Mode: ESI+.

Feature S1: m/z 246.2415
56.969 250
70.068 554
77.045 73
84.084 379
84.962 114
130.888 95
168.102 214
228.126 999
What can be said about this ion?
Best ion formula, uncertain: C14H32NO2+. RT = 28.7 min

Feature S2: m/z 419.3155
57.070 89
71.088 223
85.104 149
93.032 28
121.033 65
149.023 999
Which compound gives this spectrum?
C26H43O4+; most likely C26H42O4 as [M+H]+. No structure assigned. Class: Benzene and substituted derivatives. (p = 0.98). RT = 28.7 min.
Peak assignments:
149.023 C8H5O3+
57.070 C4H9+
Chance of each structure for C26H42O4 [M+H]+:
Diisononyl phthalate, CC(C)CCCCCCOC(=O)c1ccccc1C(=O)OCCCCCCC(C)C 0.30
Bis(3,5,5-trimethylhexyl) phthalate, CC(CCOC(=O)c1ccccc1C(=O)OCCC(C)CC(C)(C)C)CC(C)(C)C 0.05
bis(2,4-dimethylheptyl) benzene-1,2-dicarboxylate, CCCC(C)CC(C)COC(=O)c1ccccc1C(=O)OCC(C)CC(C)CCC 0.03
none of these 0.62

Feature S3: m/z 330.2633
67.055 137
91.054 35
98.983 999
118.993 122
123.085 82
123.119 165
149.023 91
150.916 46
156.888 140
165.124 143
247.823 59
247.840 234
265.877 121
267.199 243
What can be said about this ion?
Best ion formula, uncertain: C18H36NO4+. Some main peaks are unassigned, so the spectrum may be mixed. RT = 28.8 min

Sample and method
Source given for the study: vinegar
Acquired on: Agilent 5977B,  TripleTOF5600
Material: commercial vinegar
Data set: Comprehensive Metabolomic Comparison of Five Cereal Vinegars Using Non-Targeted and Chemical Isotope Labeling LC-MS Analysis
